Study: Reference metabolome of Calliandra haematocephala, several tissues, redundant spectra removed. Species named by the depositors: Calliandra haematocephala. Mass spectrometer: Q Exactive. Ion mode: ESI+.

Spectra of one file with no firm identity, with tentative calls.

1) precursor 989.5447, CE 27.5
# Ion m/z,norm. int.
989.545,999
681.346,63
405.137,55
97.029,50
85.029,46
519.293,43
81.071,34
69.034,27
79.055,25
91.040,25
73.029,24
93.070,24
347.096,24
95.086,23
Tentative composition C51H82NaO17+. Confidence 0.62.
Peak assignments: 69.034 = C4H5O+ | 73.029 = C3H5O2+ | 79.055 = C6H7+ | 81.071 = C6H9+ | 85.029 = C4H5O2+ | 91.040 = C3H7O3+ | 93.070 = C7H9+ | 95.086 = C7H11+ | 97.029 = C5H5O2+ | 347.096 = C12H20NaO10+ | 405.137 = C15H26NaO11+ | 519.293 = C27H44NaO8+ | 681.346 = C33H54NaO13+ | 989.545 = C51H82NaO17+ precursor

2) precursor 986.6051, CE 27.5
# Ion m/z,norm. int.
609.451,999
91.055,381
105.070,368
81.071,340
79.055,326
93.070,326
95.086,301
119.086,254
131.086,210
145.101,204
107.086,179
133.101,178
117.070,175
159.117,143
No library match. No confident formula. By mass alone: 159.117 C12H15+, 145.101 C11H13+, 133.101 C10H13+, 131.086 C10H11+, 119.086 C9H11+, 117.070 C9H9+, 107.086 C8H11+, 105.070 C8H9+, 95.086 C7H11+, 93.070 C7H9+.

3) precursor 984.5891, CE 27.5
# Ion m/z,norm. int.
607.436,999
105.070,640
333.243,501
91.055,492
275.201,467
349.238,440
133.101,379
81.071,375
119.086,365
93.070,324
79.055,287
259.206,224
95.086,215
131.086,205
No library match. No confident formula. By mass alone: 133.101 C10H13+, 131.086 C10H11+, 119.086 C9H11+, 105.070 C8H9+, 95.086 C7H11+, 93.070 C7H9+, 91.055 C7H7+. Commonly read as 91.055 (benzyl or tropylium), though other structures fit.

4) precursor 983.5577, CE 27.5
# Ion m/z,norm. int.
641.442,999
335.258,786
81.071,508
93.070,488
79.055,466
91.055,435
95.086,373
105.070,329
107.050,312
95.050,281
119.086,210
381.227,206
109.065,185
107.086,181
Tentative composition C51H83O18+. Confidence 0.86.
Peak assignments: 79.055 = C6H7+ | 81.071 = C6H9+ | 91.055 = C7H7+ | 93.070 = C7H9+ | 95.050 = C6H7O+ | 95.086 = C7H11+ | 105.070 = C8H9+ | 107.050 = C7H7O+ | 107.086 = C8H11+ | 109.065 = C7H9O+ | 119.086 = C9H11+ | 335.258 = C21H35O3+ | 381.227 = C21H33O6+ | 641.442 = C39H61O7+

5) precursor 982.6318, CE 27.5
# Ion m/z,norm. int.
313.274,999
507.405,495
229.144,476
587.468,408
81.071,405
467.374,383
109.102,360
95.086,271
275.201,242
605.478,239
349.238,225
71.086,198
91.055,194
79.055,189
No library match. No confident formula. By mass alone: 109.102 C8H13+, 95.086 C7H11+.

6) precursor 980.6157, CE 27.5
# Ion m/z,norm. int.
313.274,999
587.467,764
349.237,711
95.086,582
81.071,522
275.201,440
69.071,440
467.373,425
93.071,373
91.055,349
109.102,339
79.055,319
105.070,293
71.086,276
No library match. No confident formula. By mass alone: 109.102 C8H13+, 105.070 C8H9+, 95.086 C7H11+, 93.071 C7H9+, 91.055 C7H7+. Commonly read as 91.055 (benzyl or tropylium), though other structures fit.

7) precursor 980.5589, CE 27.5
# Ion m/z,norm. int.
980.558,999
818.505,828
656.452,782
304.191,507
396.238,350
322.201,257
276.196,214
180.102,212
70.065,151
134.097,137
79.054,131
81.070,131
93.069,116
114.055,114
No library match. No confident formula. Losses from the precursor: C6H10O5 to 818.505, C12H20O10 to 656.452. By mass alone: 134.097 C9H12N+, 114.055 C5H8NO2+, 81.070 C6H9+, 79.054 C6H7+, 70.065 C4H8N+. Commonly read as 70.065 (proline immonium), though other structures fit.

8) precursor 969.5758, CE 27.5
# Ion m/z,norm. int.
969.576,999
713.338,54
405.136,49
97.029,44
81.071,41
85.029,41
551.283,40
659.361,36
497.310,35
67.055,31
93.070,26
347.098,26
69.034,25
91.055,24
Ion C49H86NaO17+, likely [M+Na]+ of C49H86O17; structure open. Confidence 0.76.
Peak assignments: 67.055 = C5H7+ | 69.034 = C4H5O+ | 81.071 = C6H9+ | 85.029 = C4H5O2+ | 91.055 = C7H7+ | 93.070 = C7H9+ | 97.029 = C5H5O2+ | 347.098 = C14H19O10+ | 405.136 = C15H26NaO11+ | 497.310 = C25H46NaO8+ | 551.283 = C27H44NaO10+ | 659.361 = C31H56NaO13+ | 713.338 = C33H54NaO15+ | 969.576 = C49H86NaO17+ precursor
